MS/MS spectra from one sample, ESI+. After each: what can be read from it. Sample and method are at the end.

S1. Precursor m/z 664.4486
59.0497; 19.3 <C3H7O+>
87.0441; 12.0 <C4H7O2+>
89.0598; 100.0 <C4H9O2+>
90.0371; 7.5
91.8874; 13.7
133.0863; 65.4 <C6H13O3+>
146.9371; 7.5
147.1021; 9.0 <C7H15O3+>
280.1196; 7.8
407.9411; 8.2
493.8912; 8.5
546.4178; 7.5
573.1868; 9.4
574.4223; 7.9
What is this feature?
Ion C30H66NO14+, likely [M+NH4]+ of C30H62O14; structure open. Class: Organooxygen compounds. This scan alone may not settle the call. Confidence 0.91. Retention time: 3.3 min.

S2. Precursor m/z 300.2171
85.0285; 30.7 <C4H5O2+>
89.0599; 8.2
95.0856; 7.8 <C7H11+>
97.0651; 7.6 <C6H9O+>
100.0758; 8.7 <C5H10NO+>
109.1014; 8.9 <C8H13+>
128.0710; 100.0 <C6H10NO2+>
142.0868; 21.6 <C7H12NO2+>
164.9209; 14.4
188.0922; 47.9 <C8H14NO4+>
201.0551; 15.7
254.2115; 11.3 <C15H28NO2+ loss of CH2O2>
255.1127; 25.0
300.2170; 33.2 <C16H30NO4+ precursor>
What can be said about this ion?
Ion C16H30NO4+, likely [M+H]+ of C16H29NO4; structure open. This scan alone may not settle the call. Confidence 0.72. Retention time: 3.7 min.

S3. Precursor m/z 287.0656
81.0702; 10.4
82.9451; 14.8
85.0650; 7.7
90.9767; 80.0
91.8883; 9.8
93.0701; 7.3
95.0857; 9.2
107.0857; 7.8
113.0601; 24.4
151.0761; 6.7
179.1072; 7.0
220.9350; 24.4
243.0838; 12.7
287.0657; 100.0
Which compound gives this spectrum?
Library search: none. No confident formula. By mass alone: 151.0761 C9H11O2+, 113.0601 C6H9O2+, 107.0857 C8H11+, 93.0701 C7H9+, 85.0650 C5H9O+, 81.0702 C6H9+. Retention time: 4.3 min.

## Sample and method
Organism: Homo sapiens
Instrument: Q Exactive
Study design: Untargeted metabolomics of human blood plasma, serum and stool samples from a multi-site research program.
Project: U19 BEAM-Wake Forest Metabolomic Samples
Keywords: Serum, Plasma, Fecal
MassIVE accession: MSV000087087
